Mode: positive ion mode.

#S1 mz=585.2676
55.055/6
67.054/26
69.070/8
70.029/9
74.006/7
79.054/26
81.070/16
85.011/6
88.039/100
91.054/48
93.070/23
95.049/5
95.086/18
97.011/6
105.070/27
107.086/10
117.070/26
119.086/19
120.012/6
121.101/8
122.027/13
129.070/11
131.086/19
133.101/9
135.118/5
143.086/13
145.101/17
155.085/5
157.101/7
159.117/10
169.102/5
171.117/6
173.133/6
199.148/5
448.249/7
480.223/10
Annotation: Fragments with one fitting formula: 173.133 C13H17+, 171.117 C13H15+, 169.102 C13H13+, 159.117 C12H15+, 157.101 C12H13+, 145.101 C11H13+, 143.086 C11H11+, 133.101 C10H13+, 131.086 C10H11+, 129.070 C10H9+, 121.101 C9H13+, 119.086 C9H11+, 117.070 C9H9+, 107.086 C8H11+, 105.070 C8H9+, 95.086 C7H11+, 95.049 C6H7O+, 93.070 C7H9+, 91.054 C7H7+, 88.039 C3H6NO2+, 81.070 C6H9+, 79.054 C6H7+, 70.029 C3H4NO+, 69.070 C5H9+, 67.054 C5H7+, 55.055 C4H7+. Candidate ion formulas, none certain: C27H41N2O12+ 0.12. RT = 350 s

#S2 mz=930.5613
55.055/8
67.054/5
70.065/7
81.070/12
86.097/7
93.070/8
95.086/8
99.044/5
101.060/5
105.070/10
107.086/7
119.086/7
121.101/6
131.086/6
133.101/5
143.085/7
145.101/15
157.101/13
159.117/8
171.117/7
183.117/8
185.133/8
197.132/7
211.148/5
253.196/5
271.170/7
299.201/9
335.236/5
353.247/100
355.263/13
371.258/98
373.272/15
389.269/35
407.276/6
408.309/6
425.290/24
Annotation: Fragments with one fitting formula: 171.117 C13H15+, 159.117 C12H15+, 157.101 C12H13+, 145.101 C11H13+, 143.085 C11H11+, 133.101 C10H13+, 131.086 C10H11+, 121.101 C9H13+, 119.086 C9H11+, 107.086 C8H11+, 105.070 C8H9+, 101.060 C5H9O2+, 99.044 C5H7O2+, 95.086 C7H11+, 93.070 C7H9+, 86.097 C5H12N+, 81.070 C6H9+, 70.065 C4H8N+, 67.054 C5H7+, 55.055 C4H7+. RT = 332 s

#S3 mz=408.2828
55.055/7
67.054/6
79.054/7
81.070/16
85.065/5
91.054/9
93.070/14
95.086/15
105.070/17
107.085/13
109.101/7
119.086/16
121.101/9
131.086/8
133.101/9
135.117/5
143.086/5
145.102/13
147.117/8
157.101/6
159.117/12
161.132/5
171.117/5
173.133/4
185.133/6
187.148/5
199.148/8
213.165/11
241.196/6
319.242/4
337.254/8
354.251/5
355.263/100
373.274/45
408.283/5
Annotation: Best ion formula, uncertain: C24H39O5+. The selected precursor is its M+1 isotope peak. RT = 358 s

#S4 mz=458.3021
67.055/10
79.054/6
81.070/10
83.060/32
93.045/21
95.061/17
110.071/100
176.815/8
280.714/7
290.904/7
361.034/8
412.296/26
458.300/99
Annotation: C26H40N3O4+; most likely C26H39N3O4 as [M+H]+. No structure assigned. RT = 354 s.
Peak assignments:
- 458.300 precursor
- 412.296 C25H38N3O2+ (loss of CH2O2)
- 110.071 C5H8N3+
- 95.061 C5H7N2+
- 93.045 C5H5N2+
- 83.060 C4H7N2+
- 81.070 C6H9+
- 79.054 C6H7+
- 67.055 C5H7+

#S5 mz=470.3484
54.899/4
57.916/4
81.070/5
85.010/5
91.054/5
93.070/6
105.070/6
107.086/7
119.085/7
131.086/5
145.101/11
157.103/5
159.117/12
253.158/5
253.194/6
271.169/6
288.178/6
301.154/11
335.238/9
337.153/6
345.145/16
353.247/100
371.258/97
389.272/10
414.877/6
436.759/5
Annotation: C26H48NO6+; most likely C26H44O6 as [M+NH4]+. No structure assigned. RT = 335 s.
Peak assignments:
- 371.258 C24H35O3+ (loss of C2H13NO3)
- 353.247 C24H33O2+
- 253.158 C18H21O+
- 159.117 C12H15+
- 145.101 C11H13+
- 131.086 C10H11+
- 119.085 C9H11+
- 107.086 C8H11+
- 105.070 C8H9+
- 93.070 C7H9+
- 91.054 C7H7+
- 81.070 C6H9+

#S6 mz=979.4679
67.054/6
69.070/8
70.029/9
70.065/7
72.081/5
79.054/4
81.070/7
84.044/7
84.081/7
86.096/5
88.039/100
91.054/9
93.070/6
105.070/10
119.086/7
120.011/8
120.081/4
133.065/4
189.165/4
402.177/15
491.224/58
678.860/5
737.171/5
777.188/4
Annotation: Fragments with one fitting formula: 119.086 C9H11+, 105.070 C8H9+, 93.070 C7H9+, 91.054 C7H7+, 88.039 C3H6NO2+, 84.081 C5H10N+, 84.044 C4H6NO+, 81.070 C6H9+, 72.081 C4H10N+, 70.065 C4H8N+, 70.029 C3H4NO+, 69.070 C5H9+, 67.054 C5H7+. RT = 318 s

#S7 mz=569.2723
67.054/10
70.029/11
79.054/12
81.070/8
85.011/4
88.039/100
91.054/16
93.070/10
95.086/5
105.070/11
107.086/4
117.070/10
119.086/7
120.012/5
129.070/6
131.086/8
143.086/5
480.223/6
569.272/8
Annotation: C28H45N2O6S2+; most likely C28H44N2O6S2 as [M+H]+. No structure assigned. RT = 359 s.
Peak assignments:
- 569.272 precursor
- 480.223 C25H38NO4S2+ (loss of C3H7NO2)
- 143.086 C11H11+
- 131.086 C10H11+
- 129.070 C10H9+
- 120.012 C3H6NO2S+
- 119.086 C9H11+
- 117.070 C9H9+
- 107.086 C8H11+
- 105.070 C8H9+
- 95.086 C7H11+
- 93.070 C7H9+
- 91.054 C7H7+
- 88.039 C3H6NO2+
- 85.011 C4H5S+
- 81.070 C6H9+
- 79.054 C6H7+
- 70.029 C3H4NO+
- 67.054 C5H7+

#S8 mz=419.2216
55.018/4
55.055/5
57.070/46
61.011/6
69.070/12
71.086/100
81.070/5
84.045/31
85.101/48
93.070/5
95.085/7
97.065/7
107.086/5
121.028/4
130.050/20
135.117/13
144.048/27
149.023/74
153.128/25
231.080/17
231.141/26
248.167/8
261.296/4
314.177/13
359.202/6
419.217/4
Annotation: Candidate ion formulas, none certain: C19H35N2O6S+ 0.58. If right, neutral C19H34N2O6S, [M+H]+. If C19H35N2O6S+: assigned ions: 359.202 C17H31N2O4S+, 314.177 C16H28NO3S+, 248.167 C12H26NO2S+, 231.141 C12H23O2S+, 231.080 C9H15N2O3S+, 153.128 C10H17O+, 149.023 C8H5O3+, 144.048 C6H10NOS+, 135.117 C10H15+, 130.050 C5H8NO3+, 121.028 C7H5O2+, 107.086 C8H11+, 97.065 C6H9O+, 95.085 C7H11+, 93.070 C7H9+, 85.101 C6H13+, 84.045 C4H6NO+, 81.070 C6H9+, 71.086 C5H11+, 69.070 C5H9+, 61.011 C2H5S+, 57.070 C4H9+, 55.055 C4H7+, 55.018 C3H3O+. RT = 348 s

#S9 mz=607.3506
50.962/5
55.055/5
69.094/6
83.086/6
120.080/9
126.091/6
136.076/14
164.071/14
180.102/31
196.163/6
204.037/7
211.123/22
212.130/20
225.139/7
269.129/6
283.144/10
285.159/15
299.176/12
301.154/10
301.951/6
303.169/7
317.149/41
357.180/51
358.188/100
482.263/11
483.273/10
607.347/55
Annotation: Fragments with one fitting formula: 136.076 C8H10NO+, 120.080 C8H10N+, 83.086 C6H11+, 55.055 C4H7+. RT = 308 s

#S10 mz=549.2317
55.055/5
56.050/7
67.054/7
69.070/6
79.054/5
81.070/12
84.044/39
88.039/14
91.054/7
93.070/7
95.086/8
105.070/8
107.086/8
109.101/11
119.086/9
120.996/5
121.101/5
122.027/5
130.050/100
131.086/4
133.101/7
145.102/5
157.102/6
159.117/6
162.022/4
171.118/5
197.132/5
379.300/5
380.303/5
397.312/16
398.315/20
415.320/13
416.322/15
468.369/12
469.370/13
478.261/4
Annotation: Fragments with one fitting formula: 159.117 C12H15+, 157.102 C12H13+, 145.102 C11H13+, 133.101 C10H13+, 130.050 C5H8NO3+, 119.086 C9H11+, 109.101 C8H13+, 107.086 C8H11+, 105.070 C8H9+, 95.086 C7H11+, 93.070 C7H9+, 91.054 C7H7+, 88.039 C3H6NO2+, 84.044 C4H6NO+, 81.070 C6H9+, 69.070 C5H9+, 67.054 C5H7+, 56.050 C3H6N+. RT = 334 s

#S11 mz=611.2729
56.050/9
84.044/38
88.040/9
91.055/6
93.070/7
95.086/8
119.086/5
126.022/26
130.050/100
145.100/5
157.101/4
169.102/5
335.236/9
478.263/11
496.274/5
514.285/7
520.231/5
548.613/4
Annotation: Fragments with one fitting formula: 130.050 C5H8NO3+, 95.086 C7H11+, 93.070 C7H9+, 91.055 C7H7+, 88.040 C3H6NO2+, 84.044 C4H6NO+, 56.050 C3H6N+. RT = 381 s

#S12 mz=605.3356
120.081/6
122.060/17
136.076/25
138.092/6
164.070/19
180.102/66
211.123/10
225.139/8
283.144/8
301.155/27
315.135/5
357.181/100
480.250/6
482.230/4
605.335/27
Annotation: Fragments with one fitting formula: 138.092 C8H12NO+, 136.076 C8H10NO+, 122.060 C7H8NO+, 120.081 C8H10N+. RT = 308 s

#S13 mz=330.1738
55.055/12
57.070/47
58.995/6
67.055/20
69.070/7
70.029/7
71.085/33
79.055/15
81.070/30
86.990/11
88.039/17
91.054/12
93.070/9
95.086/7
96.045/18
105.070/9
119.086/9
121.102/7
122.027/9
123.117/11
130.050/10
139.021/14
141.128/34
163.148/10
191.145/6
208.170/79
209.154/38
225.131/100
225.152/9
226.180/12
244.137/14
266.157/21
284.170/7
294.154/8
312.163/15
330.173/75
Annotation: Best ion formula, uncertain: C16H28NO4S+. This scan alone may not settle the call. RT = 334 s.
Peak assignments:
- 330.173 precursor
- 312.163 C16H26NO3S+ (loss of H2O)
- 266.157 C15H24NOS+ (loss of CH2O2 + H2O)
- 244.137 C12H22NO2S+ (loss of C4H6O2)
- 226.180 C13H24NO2+
- 225.131 C13H21OS+
- 209.154 C13H21O2+
- 208.170 C13H22NO+
- 163.148 C12H19+
- 141.128 C9H17O+
- 139.021 C7H7OS+
- 130.050 C5H8NO3+
- 123.117 C9H15+
- 122.027 C3H8NO2S+
- 121.102 C9H13+
- 119.086 C9H11+
- 105.070 C8H9+
- 96.045 C5H6NO+
- 95.086 C7H11+
- 93.070 C7H9+
- 91.054 C7H7+
- 88.039 C3H6NO2+
- 86.990 C3H3OS+
- 81.070 C6H9+
- 79.055 C6H7+
- 71.085 C5H11+
- 70.029 C3H4NO+
- 69.070 C5H9+
- 67.055 C5H7+
- 58.995 C2H3S+
- 57.070 C4H9+
- 55.055 C4H7+

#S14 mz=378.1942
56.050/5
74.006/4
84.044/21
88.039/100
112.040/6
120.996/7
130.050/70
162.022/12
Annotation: Candidate ion formulas, none certain: C17H32NO6S+ 0.67. If right, neutral C17H31NO6S, [M+H]+. If C17H32NO6S+: fragments: 162.022 C5H8NO3S+, 130.050 C5H8NO3+, 120.996 C3H5O3S+, 112.040 C5H6NO2+, 88.039 C3H6NO2+, 84.044 C4H6NO+, 74.006 C2H4NS+, 56.050 C3H6N+. RT = 351 s

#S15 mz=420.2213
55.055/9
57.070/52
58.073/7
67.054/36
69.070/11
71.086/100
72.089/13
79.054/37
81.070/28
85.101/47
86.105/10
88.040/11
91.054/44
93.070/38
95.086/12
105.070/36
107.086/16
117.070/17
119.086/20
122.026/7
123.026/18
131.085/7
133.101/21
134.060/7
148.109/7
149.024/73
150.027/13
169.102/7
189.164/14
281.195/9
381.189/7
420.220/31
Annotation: Candidate ion formulas, none certain: C23H34NO4S+ 0.73. If right, neutral C23H33NO4S, [M+H]+. If C23H34NO4S+: assigned ions: 189.164 C14H21+, 149.024 C8H5O3+, 134.060 C8H8NO+, 133.101 C10H13+, 131.085 C10H11+, 123.026 C7H7S+, 122.026 C3H8NO2S+, 119.086 C9H11+, 117.070 C9H9+, 107.086 C8H11+, 105.070 C8H9+, 95.086 C7H11+, 93.070 C7H9+, 91.054 C7H7+, 88.040 C3H6NO2+, 85.101 C6H13+, 81.070 C6H9+, 79.054 C6H7+, 71.086 C5H11+, 69.070 C5H9+, 67.054 C5H7+, 57.070 C4H9+, 55.055 C4H7+. RT = 375 s

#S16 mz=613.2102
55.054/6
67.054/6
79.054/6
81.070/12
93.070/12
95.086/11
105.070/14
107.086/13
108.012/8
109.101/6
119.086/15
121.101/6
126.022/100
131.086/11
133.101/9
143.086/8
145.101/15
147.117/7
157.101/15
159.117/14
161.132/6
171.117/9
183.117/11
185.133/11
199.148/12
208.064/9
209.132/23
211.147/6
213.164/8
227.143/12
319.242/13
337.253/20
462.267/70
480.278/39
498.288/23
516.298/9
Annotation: Fragments with one fitting formula: 171.117 C13H15+, 161.132 C12H17+, 159.117 C12H15+, 157.101 C12H13+, 147.117 C11H15+, 145.101 C11H13+, 143.086 C11H11+, 133.101 C10H13+, 131.086 C10H11+, 121.101 C9H13+, 119.086 C9H11+, 109.101 C8H13+, 107.086 C8H11+, 105.070 C8H9+, 95.086 C7H11+, 93.070 C7H9+, 81.070 C6H9+, 79.054 C6H7+, 67.054 C5H7+, 55.054 C4H7+. RT = 370 s

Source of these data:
Organism: Mus musculus
MS platform: Q Exactive
Study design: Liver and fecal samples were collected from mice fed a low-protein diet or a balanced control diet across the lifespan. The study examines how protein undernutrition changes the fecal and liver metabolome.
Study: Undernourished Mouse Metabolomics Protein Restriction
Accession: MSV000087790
